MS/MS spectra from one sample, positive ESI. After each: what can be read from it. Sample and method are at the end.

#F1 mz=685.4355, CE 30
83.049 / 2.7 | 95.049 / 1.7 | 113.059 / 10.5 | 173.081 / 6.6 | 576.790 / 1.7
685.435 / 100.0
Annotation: The ion is C42H63NaO4P+. Another ion of the same compound would help confirm this. The spectrum may be mixed. Retention time: 14.3 min.

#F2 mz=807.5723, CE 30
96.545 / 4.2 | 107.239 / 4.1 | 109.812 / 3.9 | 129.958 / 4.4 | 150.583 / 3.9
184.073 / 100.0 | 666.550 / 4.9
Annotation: Probably PC 38:6, C46H80NO8P, as [M+H]+. What was isolated is the M+1 isotope of that ion. Retention time: 14.3 min.

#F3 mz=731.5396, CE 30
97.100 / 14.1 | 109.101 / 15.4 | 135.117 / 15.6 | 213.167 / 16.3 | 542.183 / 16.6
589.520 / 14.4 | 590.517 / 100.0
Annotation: Tentative composition C40H77NO8P+. What was isolated is the M+1 isotope of that ion. Retention time: 14.3 min.

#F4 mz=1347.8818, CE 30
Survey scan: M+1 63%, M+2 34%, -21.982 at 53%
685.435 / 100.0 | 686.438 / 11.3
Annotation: Tentative composition C84H126NaO8P2+. Another ion of the same compound would help confirm this. Some main peaks are unassigned, so the spectrum may be mixed. Retention time: 14.3 min.

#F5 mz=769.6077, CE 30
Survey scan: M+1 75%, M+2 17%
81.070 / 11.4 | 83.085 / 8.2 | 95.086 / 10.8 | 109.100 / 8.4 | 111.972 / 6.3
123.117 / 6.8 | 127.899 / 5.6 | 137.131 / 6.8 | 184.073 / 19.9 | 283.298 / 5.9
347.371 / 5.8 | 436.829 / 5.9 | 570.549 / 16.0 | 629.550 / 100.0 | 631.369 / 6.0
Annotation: Small ions: 123.117 C9H15+, 95.086 C7H11+, 83.085 C6H11+, 81.070 C6H9+. Formula: undetermined. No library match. Retention time: 14.4 min.

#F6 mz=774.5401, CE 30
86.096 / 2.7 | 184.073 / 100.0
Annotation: Tentative composition C43H78NNaO7P+. Another ion of the same compound would help confirm this. The spectrum may be mixed. Retention time: 14.3 min.

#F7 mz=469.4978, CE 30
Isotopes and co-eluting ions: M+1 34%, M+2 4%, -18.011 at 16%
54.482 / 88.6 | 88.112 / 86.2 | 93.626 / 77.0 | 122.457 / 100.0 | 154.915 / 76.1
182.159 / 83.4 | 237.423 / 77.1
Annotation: Tentative composition C31H65O2+. A better scan would help confirm this. Some main peaks are unassigned, so the spectrum may be mixed. Retention time: 14.4 min.

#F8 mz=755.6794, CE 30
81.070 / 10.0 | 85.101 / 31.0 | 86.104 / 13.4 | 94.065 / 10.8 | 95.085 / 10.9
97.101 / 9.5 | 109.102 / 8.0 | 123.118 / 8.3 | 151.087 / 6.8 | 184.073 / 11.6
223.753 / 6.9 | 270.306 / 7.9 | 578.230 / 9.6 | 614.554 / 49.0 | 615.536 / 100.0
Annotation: Small ions: 97.101 C7H13+, 95.085 C7H11+, 94.065 C6H8N+, 85.101 C6H13+, 81.070 C6H9+. Formula: undetermined. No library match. Retention time: 14.3 min.

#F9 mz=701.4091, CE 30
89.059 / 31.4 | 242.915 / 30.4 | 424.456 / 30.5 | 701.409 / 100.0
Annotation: The ion is C42H63KO4P+. Another ion of the same compound would help confirm this. Retention time: 14.3 min.

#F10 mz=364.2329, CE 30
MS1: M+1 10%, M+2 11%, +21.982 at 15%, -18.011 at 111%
97.065 / 85.4 C6H9O+ | 101.059 / 99.8 C5H9O2+ | 104.079 / 100.0 | 113.059 / 83.6 C6H9O2+ | 134.057 / 81.3
345.111 / 76.5
Annotation: Tentative composition C17H34NO7+. A better scan would help confirm this. Retention time: 14.4 min.

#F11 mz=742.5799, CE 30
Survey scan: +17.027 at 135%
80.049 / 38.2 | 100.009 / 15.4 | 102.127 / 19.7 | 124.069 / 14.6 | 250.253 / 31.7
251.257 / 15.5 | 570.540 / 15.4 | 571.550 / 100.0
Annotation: Small ions: 102.127 C6H16N+, 80.049 C5H6N+. Formula: undetermined. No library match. Retention time: 14.3 min.

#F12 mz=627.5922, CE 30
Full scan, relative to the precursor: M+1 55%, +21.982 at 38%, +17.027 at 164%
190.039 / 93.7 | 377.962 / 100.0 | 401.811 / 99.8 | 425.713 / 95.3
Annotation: Reads as inorganic or metal-containing ion. Retention time: 14.4 min.

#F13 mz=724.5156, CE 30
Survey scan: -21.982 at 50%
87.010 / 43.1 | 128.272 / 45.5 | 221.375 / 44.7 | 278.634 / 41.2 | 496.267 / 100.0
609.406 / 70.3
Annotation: Tentative composition C35H75NNaO12+. Another ion of the same compound would help confirm this. Some main peaks are unassigned, so the spectrum may be mixed. Retention time: 14.3 min.

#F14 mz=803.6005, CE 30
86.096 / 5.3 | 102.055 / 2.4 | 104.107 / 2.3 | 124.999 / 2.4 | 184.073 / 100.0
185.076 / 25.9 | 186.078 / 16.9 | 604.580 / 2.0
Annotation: Probably PC 36:2;O, C44H84NO9P, as [M+H]+. What was isolated is the M+1 isotope of that ion. The spectrum may be mixed. Retention time: 14.3 min.

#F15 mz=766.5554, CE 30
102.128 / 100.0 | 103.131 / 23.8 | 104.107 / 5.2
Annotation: Small ions: 104.107 C5H14NO+, 102.128 C6H16N+. Formula: undetermined. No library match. The spectrum may be mixed. Retention time: 14.3 min.

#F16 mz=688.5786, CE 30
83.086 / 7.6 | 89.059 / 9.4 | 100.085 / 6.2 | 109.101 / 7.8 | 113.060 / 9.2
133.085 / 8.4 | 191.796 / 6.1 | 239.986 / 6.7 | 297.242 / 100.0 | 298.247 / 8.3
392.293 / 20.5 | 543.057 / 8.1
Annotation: Small ions: 133.085 C6H13O3+, 113.060 C6H9O2+, 109.101 C8H13+, 89.059 C4H9O2+, 83.086 C6H11+. Candidate ion formulas, none certain: C43H79NO3P+ (score 0.22, explains 58%). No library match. The spectrum may be mixed. Retention time: 14.5 min.

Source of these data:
Instrument: Thermo Orbitrap ID-X Tribrid
Method: positive mode lipidomics, C18
Run type: pooled QC
Run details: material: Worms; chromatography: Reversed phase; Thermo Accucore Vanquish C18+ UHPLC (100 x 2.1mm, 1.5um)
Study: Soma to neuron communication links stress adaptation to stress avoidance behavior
